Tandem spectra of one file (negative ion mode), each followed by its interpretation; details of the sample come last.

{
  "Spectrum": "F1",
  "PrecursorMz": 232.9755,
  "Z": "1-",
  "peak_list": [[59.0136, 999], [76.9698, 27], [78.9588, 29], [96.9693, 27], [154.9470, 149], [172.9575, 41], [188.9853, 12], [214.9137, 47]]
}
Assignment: Fragments with one fitting formula: 59.0136 C2H3O2-. Formula candidates: C7H5O7S- (53% of fragment height). RT 794 s. Collision energy 35.

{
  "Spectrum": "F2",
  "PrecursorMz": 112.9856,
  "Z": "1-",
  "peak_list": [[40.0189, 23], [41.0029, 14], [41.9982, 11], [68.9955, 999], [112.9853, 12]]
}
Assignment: [M-H]- of C2HF3O2, probably Trifluoroacetic acid, O=C(O)C(F)(F)F. Class: Carboxylic acids and derivatives. Estimated probability 0.82. RT 796 s. Collision energy 35.
Assigned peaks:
112.9853 C2F3O2- precursor
68.9955 CF3- (CO2 lost)
Candidates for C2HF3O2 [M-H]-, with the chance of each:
Trifluoroacetic acid, O=C(O)C(F)(F)F 82%
something else 18%

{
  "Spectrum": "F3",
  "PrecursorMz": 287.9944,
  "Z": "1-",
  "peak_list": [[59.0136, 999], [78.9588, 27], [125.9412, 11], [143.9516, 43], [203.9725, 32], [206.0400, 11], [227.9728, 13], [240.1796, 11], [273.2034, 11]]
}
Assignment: Fragments with one fitting formula: 59.0136 C2H3O2-. Formula candidates: C6H11NO8PS- (80% of fragment height). RT 797 s. Collision energy 35.

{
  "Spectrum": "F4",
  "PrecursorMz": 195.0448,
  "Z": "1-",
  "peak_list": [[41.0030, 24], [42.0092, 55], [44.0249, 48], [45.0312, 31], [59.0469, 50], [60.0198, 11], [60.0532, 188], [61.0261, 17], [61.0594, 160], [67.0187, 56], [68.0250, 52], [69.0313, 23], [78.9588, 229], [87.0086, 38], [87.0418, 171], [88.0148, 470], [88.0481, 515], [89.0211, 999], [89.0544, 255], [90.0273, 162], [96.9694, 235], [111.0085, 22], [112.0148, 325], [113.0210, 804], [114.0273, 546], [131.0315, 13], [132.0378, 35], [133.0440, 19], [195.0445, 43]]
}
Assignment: Fragments with one fitting formula: 68.0250 C2H2N3-. RT 797 s. Collision energy 35.

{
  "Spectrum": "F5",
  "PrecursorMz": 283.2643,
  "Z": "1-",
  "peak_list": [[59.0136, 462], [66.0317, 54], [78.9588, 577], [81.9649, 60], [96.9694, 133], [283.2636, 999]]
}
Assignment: The ion is C18H35O2-. RT 795 s. Collision energy 35.

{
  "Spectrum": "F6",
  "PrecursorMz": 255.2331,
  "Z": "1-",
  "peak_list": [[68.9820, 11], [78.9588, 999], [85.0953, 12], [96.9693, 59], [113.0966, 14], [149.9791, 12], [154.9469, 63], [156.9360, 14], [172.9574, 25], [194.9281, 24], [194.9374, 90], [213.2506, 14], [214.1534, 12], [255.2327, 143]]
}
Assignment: Ion formula probably C16H31O2-. Much of the strong signal is not assigned to this ion. The spectrum may be mixed. RT 796 s. Collision energy 35.

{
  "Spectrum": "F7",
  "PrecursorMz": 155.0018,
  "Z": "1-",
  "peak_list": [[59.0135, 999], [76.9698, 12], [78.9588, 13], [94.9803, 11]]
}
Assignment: Ion formula probably C3H7O5S-. The call may need more than this one scan. Estimated probability 0.84. RT 798 s. Collision energy 35.
Assigned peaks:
59.0135 C2H3O2- (CH4O3S lost)
Candidates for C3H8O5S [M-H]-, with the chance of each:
LLQ, O=S(=O)(O)CC(O)CO 45%
2,2-dihydroxypropane-1-sulfonic acid, CC(O)(O)CS(=O)(=O)O 3%
something else 52%

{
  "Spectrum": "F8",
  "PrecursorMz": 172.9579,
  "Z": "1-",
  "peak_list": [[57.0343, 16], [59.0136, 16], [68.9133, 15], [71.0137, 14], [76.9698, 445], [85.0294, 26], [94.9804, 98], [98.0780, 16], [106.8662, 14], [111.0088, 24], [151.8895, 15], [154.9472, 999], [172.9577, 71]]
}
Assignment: Likely inorganic or metal-containing ion. Estimated probability 0.80. RT 797 s. Collision energy 35.

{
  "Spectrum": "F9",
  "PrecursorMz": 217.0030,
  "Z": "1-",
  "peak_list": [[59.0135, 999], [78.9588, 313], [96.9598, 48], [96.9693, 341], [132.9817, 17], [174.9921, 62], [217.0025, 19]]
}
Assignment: Likely inorganic or metal-containing ion. A better scan would help confirm this. Estimated probability 0.78. RT 795 s. Collision energy 35.

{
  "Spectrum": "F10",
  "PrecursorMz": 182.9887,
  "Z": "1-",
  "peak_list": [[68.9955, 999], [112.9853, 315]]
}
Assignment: The ion is C3HF6O2-. Class: Organooxygen compounds. A better scan would help confirm this. Estimated probability 0.93. RT 798 s. Collision energy 35.
Assigned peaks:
112.9853 C2F3O2- (CHF3 lost)
68.9955 CF3-

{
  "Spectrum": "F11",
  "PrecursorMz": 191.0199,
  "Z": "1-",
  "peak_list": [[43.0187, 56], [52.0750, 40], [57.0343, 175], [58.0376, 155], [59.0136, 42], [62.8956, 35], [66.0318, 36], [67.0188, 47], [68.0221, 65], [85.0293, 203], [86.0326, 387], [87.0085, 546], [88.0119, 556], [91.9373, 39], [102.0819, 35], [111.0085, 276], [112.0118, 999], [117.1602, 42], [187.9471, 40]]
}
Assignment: The ion is C6H7O7-. Much of the strong signal is not assigned to this ion. RT 794 s. Collision energy 35.

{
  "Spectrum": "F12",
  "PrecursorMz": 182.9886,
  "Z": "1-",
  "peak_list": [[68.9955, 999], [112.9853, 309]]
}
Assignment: The ion is C3HF6O2-. A better scan would help confirm this. Estimated probability 0.93. RT 794 s. Collision energy 35.
Assigned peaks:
112.9853 C2F3O2- (CHF3 lost)
68.9955 CF3-

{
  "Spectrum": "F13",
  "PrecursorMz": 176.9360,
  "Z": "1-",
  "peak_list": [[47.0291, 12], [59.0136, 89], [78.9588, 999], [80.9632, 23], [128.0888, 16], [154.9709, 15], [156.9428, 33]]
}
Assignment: Precursor loses H3PO4 to 78.9588. RT 794 s. Collision energy 35.

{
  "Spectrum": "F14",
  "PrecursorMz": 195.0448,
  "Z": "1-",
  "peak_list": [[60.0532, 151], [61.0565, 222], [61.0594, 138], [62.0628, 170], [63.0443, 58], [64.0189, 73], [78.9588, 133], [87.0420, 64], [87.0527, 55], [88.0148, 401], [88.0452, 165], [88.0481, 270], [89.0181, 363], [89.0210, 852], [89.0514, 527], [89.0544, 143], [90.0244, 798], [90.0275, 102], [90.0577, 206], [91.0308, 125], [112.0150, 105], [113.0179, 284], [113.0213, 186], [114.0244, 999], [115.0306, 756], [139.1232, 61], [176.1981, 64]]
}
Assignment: Fragments with one fitting formula: 64.0189 C4H2N-. RT 798 s. Collision energy 35.

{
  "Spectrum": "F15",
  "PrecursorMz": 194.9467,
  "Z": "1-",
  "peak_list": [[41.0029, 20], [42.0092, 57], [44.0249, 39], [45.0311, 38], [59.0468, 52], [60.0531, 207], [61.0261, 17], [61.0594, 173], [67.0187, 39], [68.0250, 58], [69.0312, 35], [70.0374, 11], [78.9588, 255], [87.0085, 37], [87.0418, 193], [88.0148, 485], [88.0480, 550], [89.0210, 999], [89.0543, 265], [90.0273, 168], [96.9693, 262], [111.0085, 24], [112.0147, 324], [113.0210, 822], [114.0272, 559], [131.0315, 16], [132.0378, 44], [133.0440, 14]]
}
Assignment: Unassigned. The spectrum may be mixed. RT 793 s. Collision energy 35.

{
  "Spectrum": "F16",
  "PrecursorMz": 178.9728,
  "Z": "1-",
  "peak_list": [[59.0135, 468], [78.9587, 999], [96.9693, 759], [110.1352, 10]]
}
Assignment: Reads as salt cluster ion (C2H5O6PNa-). Estimated probability 0.96. RT 795 s. Collision energy 35.

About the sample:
Sample origin: Homo sapiens
Mass spectrometer: Thermo Orbitrap Fusion Lumos Tribrid
Study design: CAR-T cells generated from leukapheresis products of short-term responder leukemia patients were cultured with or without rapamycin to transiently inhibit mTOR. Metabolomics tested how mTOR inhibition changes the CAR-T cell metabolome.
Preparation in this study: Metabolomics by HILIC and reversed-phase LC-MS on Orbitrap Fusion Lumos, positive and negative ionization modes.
Treatment: rapamycin (mTOR inhibitor)
Method: HILIC negative mode
Material: CAR-T cells
Health: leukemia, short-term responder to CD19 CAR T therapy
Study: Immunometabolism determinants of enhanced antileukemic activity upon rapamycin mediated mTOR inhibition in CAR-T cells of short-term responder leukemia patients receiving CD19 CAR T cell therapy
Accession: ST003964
